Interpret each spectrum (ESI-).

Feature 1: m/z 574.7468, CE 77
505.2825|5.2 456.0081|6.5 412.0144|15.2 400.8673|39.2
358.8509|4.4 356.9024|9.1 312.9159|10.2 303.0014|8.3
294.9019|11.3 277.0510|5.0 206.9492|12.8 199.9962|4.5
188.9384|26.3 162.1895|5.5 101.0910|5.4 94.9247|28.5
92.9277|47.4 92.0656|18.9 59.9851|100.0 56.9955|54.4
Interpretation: Reads as inorganic or metal-containing ion. Confidence 0.80. Elutes at 14.7 min.

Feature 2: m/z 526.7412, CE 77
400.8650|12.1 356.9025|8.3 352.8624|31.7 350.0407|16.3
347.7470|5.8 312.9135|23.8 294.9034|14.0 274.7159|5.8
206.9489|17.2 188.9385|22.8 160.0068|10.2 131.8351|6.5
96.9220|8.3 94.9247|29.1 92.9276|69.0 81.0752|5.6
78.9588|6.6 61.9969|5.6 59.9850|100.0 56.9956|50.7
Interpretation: Reads as inorganic or metal-containing ion. Confidence 0.80. Elutes at 14.7 min.

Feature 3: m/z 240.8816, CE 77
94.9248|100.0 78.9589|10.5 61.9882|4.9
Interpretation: Reads as inorganic or metal-containing ion. Confidence 0.80. Elutes at 14.8 min.

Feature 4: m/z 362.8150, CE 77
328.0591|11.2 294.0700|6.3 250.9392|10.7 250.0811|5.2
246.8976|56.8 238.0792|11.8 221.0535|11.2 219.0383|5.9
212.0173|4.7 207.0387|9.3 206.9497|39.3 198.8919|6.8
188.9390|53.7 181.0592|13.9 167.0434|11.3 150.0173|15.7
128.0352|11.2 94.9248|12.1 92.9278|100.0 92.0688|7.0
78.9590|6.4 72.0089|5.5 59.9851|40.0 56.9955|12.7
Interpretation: Reads as inorganic or metal-containing ion. Confidence 0.80. Elutes at 14.8 min.

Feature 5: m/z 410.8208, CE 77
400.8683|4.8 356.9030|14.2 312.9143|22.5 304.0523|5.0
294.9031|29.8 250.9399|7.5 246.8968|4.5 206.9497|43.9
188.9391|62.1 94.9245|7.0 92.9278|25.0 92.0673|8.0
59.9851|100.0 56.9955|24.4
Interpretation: Reads as inorganic or metal-containing ion. Confidence 0.80. Elutes at 14.8 min.

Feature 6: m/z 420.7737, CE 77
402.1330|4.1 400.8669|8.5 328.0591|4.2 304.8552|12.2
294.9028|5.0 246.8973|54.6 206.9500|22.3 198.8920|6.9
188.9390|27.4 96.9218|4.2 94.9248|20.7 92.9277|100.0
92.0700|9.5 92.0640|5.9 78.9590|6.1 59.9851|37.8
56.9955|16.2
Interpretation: Reads as inorganic or metal-containing ion. Confidence 0.80. Elutes at 14.8 min.

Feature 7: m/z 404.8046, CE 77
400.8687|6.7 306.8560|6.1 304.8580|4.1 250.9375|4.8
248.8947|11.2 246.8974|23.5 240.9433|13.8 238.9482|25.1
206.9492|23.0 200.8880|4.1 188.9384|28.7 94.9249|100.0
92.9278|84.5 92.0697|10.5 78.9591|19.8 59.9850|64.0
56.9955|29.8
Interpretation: Reads as inorganic or metal-containing ion. Confidence 0.80. Elutes at 14.8 min.

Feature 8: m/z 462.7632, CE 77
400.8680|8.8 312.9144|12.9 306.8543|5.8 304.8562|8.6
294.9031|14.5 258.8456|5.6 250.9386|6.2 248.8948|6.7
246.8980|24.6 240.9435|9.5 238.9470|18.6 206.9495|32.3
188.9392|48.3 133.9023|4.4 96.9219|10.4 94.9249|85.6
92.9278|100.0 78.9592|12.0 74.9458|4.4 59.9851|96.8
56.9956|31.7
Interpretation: Reads as inorganic or metal-containing ion. Confidence 0.80. Elutes at 14.8 min.

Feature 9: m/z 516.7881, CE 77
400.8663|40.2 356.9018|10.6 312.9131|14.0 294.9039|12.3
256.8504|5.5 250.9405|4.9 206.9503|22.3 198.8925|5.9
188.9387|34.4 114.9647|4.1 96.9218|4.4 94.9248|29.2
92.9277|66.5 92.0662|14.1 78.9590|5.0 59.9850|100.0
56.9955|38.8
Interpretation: Reads as inorganic or metal-containing ion. Confidence 0.80. Elutes at 14.8 min.

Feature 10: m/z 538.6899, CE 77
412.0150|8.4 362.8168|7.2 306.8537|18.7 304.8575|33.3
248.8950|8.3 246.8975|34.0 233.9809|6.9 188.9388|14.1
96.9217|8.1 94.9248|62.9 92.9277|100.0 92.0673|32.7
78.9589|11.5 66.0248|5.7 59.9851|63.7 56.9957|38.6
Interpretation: Reads as inorganic or metal-containing ion. Confidence 0.80. Elutes at 14.8 min.

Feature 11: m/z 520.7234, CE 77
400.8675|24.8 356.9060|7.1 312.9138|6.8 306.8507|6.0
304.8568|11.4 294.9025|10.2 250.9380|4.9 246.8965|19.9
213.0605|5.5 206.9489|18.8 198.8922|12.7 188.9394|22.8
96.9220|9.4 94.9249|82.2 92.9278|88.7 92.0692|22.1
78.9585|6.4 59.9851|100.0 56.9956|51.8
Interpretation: Reads as inorganic or metal-containing ion. Confidence 0.80. Elutes at 14.8 min.

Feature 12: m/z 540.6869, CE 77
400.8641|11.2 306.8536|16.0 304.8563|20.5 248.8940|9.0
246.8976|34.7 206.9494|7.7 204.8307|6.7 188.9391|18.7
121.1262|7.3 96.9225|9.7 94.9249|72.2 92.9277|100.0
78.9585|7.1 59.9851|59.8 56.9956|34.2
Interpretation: Reads as inorganic or metal-containing ion. Confidence 0.80. Elutes at 14.8 min.

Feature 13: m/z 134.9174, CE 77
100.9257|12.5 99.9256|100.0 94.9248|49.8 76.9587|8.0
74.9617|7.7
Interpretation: Reads as inorganic or metal-containing ion. Confidence 0.80. The spectrum may be mixed. Elutes at 14.8 min.

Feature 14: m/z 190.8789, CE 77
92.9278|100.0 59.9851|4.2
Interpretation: Reads as inorganic or metal-containing ion. Confidence 0.80. Elutes at 14.8 min.

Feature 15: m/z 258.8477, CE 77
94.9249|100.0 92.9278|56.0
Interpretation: Reads as inorganic or metal-containing ion. Confidence 0.80. Elutes at 14.8 min.

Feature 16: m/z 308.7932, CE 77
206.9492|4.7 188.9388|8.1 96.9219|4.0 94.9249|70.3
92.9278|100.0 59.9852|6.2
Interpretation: Reads as inorganic or metal-containing ion. Confidence 0.80. Elutes at 14.8 min.

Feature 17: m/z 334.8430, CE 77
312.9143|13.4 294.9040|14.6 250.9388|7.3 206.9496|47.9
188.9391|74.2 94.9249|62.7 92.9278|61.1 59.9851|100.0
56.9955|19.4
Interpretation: Reads as inorganic or metal-containing ion. Confidence 0.80. The spectrum may be mixed. Elutes at 14.8 min.

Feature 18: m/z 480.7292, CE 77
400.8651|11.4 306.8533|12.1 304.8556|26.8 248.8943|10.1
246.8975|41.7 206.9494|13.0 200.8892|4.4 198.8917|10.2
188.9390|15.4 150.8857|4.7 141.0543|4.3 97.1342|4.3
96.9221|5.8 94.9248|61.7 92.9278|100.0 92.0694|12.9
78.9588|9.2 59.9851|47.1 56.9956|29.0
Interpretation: Reads as inorganic or metal-containing ion. Confidence 0.80. Elutes at 14.8 min.

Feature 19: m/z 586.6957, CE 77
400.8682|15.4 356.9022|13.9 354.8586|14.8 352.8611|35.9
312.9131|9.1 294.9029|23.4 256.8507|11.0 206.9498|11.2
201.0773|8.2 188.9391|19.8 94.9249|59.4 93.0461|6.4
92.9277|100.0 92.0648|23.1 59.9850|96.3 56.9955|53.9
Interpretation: Reads as inorganic or metal-containing ion. Confidence 0.80. Elutes at 14.9 min.

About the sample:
Mass spectrometer: Thermo Q Exactive Orbitrap
Preparation in this study: Cells quenched with liquid nitrogen, extracted with ice-cold methanol by freeze/thaw cycles, dried and resuspended. ZIC-pHILIC HILIC on Dionex 3000 with Q Exactive Orbitrap, positive/negative polarity switching, full scan.
Method: MS/MS negative mode
Run type: pooled QC
Sample: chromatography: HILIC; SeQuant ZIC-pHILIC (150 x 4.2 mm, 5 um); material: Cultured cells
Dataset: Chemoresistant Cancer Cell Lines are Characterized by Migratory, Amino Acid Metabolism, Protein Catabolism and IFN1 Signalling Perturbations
